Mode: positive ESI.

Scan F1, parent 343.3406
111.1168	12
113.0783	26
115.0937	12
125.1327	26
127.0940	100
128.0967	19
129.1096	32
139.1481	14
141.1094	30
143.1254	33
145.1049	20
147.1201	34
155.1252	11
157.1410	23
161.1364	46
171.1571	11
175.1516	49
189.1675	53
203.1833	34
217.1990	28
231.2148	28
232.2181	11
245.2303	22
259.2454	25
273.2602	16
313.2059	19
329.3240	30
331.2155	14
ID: Small ions: 139.1481 C10H19+, 125.1327 C9H17+, 111.1168 C8H15+. No formula scored well. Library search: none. Retention time: 73 s.

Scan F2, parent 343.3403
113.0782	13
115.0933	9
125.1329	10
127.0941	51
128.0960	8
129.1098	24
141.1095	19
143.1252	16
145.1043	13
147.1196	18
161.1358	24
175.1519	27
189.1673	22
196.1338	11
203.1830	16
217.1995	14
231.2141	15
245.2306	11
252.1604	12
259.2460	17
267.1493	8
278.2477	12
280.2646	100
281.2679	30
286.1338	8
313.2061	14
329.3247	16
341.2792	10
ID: Small ions: 125.1329 C9H17+. No formula scored well. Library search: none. Retention time: 255 s.

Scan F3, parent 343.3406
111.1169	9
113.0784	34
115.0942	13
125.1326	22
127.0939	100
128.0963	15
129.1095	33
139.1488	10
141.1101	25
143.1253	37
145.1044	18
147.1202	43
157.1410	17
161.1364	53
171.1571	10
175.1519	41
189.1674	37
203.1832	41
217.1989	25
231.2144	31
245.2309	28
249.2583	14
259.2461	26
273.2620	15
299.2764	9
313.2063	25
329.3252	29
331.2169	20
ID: Small ions: 139.1488 C10H19+, 125.1326 C9H17+, 111.1169 C8H15+. No formula scored well. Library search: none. Retention time: 54 s.

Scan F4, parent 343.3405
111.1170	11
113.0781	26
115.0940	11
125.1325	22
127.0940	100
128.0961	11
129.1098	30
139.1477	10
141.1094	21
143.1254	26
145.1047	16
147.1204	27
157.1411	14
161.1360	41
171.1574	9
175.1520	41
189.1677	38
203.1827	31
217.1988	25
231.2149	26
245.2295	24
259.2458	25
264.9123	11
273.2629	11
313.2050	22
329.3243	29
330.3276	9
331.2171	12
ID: Small ions: 139.1477 C10H19+, 125.1325 C9H17+, 111.1170 C8H15+. No formula scored well. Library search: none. Retention time: 68 s.

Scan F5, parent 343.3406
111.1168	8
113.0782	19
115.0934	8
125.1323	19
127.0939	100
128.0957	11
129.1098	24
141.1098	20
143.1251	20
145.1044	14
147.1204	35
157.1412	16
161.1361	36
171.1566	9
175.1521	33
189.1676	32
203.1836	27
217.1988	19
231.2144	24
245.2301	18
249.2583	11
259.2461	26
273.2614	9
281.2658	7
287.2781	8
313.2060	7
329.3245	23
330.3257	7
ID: Small ions: 125.1323 C9H17+, 111.1168 C8H15+. No formula scored well. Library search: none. Retention time: 83 s.

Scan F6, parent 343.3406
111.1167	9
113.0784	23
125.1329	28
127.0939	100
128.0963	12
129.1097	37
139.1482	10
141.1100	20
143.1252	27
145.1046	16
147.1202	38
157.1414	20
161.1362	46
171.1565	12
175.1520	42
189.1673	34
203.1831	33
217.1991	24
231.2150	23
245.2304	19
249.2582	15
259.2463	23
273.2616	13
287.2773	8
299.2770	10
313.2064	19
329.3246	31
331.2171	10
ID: Small ions: 139.1482 C10H19+, 125.1329 C9H17+, 111.1167 C8H15+. No formula scored well. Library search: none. Retention time: 71 s.

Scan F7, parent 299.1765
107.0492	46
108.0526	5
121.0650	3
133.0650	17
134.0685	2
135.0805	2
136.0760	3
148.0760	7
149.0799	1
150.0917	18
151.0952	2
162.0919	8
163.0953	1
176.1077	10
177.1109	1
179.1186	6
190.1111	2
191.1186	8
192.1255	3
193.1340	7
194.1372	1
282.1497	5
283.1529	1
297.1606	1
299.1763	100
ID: Ion formula probably C18H23N2O2+. Retention time: 105 s.
Assigned peaks: 299.1763 = precursor | 282.1497 = C18H20NO2+ (loss of NH3) | 193.1340 = C11H17N2O+ (loss of C7H6O) | 191.1186 = C11H15N2O+ (loss of C7H8O) | 179.1186 = C10H15N2O+ (loss of C8H8O) | 176.1077 = C11H14NO+ (loss of C7H9NO) | 162.0919 = C10H12NO+ (loss of C8H11NO) | 150.0917 = C9H12NO+ (loss of C9H11NO) | 148.0760 = C9H10NO+ (loss of C9H13NO) | 136.0760 = C8H10NO+ (loss of C10H13NO) | 135.0805 = C9H11O+ (loss of C9H12N2O) | 133.0650 = C9H9O+ (loss of C9H14N2O) | 121.0650 = C8H9O+ (loss of C10H14N2O) | 107.0492 = C7H7O+ (loss of C11H16N2O)

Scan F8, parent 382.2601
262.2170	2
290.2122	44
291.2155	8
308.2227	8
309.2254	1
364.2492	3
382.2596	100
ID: Ion formula probably C21H36NO5+. Retention time: 188 s.
Assigned peaks: 382.2596 = precursor | 364.2492 = C21H34NO4+ (loss of H2O) | 308.2227 = C18H30NO3+ (loss of C3H6O2) | 290.2122 = C18H28NO2+ (loss of C3H8O3) | 262.2170 = C17H28NO+ (loss of C4H8O4)
Structure candidates for C21H35NO5 [M+H]+, most likely first: 15% 2,3-dihydroxypropyl 4-(11-hydroxyundecylamino)benzoate, O=C(OCC(O)CO)c1ccc(NCCCCCCCCCCCO)cc1 | 85% other

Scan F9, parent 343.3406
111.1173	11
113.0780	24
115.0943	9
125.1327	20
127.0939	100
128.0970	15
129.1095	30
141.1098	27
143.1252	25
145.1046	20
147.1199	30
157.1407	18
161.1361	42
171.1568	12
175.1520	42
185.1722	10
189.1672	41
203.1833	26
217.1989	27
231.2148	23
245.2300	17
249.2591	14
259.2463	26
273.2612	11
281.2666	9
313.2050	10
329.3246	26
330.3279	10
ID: Small ions: 125.1327 C9H17+, 111.1173 C8H15+. No formula scored well. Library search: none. Retention time: 90 s.

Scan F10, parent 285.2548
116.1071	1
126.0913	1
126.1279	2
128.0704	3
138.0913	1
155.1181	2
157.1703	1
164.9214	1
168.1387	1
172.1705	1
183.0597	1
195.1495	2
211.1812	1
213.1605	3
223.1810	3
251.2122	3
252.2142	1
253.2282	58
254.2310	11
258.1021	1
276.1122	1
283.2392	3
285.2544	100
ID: Neutral losses: CH4O to 253.2282. Candidate ion formulas, none certain: C16H33N2O2+ (74% of fragment height). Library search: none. Retention time: 183 s.

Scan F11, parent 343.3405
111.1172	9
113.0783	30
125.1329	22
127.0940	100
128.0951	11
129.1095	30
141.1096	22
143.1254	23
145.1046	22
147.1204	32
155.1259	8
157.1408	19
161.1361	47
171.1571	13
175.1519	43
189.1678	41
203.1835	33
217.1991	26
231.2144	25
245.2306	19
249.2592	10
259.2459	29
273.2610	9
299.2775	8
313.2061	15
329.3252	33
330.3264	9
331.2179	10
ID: Small ions: 125.1329 C9H17+, 111.1172 C8H15+. No formula scored well. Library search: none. Retention time: 95 s.

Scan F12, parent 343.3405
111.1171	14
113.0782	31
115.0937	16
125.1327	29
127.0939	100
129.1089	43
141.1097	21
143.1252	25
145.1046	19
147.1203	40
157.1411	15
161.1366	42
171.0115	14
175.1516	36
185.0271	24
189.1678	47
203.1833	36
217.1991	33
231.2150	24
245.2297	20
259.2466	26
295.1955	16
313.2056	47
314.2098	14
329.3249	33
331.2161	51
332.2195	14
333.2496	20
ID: Small ions: 125.1327 C9H17+, 111.1171 C8H15+. No formula scored well. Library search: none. Retention time: 102 s.

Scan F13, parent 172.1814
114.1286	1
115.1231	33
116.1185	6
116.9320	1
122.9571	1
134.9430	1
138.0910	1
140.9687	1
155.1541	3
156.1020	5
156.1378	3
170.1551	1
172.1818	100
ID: Likely formula C9H21N3 ([M+H]+, ion C9H22N3+). Retention time: 157 s.
Assigned peaks: 172.1818 = precursor | 155.1541 = C9H19N2+ (loss of NH3) | 116.1185 = C5H14N3+ (loss of C4H8) | 115.1231 = C6H15N2+ (loss of C3H7N)

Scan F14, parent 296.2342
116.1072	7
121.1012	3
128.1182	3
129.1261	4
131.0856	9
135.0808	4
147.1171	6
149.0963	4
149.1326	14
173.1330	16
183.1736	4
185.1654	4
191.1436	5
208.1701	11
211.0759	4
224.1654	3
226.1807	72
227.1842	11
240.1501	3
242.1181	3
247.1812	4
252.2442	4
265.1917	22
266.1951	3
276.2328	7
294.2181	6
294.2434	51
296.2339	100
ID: Neutral losses: CH5N to 265.1917. Small ions: 173.1330 C13H17+, 149.1326 C11H17+, 147.1171 C11H15+, 131.0856 C10H11+. No formula scored well. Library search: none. Retention time: 227 s.

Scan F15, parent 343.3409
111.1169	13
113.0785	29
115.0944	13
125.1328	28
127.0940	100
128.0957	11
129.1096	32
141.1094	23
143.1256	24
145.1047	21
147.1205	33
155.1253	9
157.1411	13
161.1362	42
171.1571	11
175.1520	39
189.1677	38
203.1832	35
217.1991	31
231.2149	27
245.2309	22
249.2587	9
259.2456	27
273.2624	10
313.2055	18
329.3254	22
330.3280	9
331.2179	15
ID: Small ions: 125.1328 C9H17+, 111.1169 C8H15+. No formula scored well. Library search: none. Retention time: 40 s.

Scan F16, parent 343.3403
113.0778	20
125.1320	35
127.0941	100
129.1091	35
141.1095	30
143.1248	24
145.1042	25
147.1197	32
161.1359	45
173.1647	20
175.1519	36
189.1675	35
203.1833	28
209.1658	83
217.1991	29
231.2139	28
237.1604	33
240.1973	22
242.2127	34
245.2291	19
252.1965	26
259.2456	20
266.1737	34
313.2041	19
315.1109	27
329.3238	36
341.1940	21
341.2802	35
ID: Small ions: 125.1320 C9H17+. No formula scored well. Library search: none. Retention time: 224 s.

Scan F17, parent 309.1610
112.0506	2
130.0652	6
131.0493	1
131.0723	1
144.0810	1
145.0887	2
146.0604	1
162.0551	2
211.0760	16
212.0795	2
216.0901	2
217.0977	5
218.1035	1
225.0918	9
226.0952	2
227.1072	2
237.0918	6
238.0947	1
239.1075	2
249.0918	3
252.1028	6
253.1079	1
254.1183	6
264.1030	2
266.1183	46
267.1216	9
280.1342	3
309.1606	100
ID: Small ions: 130.0652 C9H8N+. Candidate ion formulas, none certain: C19H21N2O2+ (84% of fragment height). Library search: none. Retention time: 132 s.

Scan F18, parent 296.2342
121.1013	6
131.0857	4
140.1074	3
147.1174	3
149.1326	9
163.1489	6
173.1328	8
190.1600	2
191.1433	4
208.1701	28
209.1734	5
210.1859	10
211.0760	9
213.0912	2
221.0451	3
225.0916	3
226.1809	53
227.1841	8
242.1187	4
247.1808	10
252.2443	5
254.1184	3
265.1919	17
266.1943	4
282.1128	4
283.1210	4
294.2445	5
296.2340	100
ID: Neutral losses: CH5N to 265.1919. Small ions: 173.1328 C13H17+, 163.1489 C12H19+, 149.1326 C11H17+, 147.1174 C11H15+, 131.0857 C10H11+, 121.1013 C9H13+. No formula scored well. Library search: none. Retention time: 245 s.

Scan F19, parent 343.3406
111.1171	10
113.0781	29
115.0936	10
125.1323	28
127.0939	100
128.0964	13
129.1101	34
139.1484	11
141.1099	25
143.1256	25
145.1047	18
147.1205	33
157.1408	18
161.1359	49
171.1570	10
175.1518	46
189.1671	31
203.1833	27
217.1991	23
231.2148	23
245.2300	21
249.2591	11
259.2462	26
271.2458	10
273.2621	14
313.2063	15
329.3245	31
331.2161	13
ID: Small ions: 139.1484 C10H19+, 125.1323 C9H17+, 111.1171 C8H15+. No formula scored well. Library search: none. Retention time: 63 s.

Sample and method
Source: Nocardia
Acquired on: maXis
Study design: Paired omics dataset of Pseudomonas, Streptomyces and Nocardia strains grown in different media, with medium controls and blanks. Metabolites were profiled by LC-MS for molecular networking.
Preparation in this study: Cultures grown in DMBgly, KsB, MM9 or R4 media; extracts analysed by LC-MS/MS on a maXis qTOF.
This injection: strain: IFM0406
Title: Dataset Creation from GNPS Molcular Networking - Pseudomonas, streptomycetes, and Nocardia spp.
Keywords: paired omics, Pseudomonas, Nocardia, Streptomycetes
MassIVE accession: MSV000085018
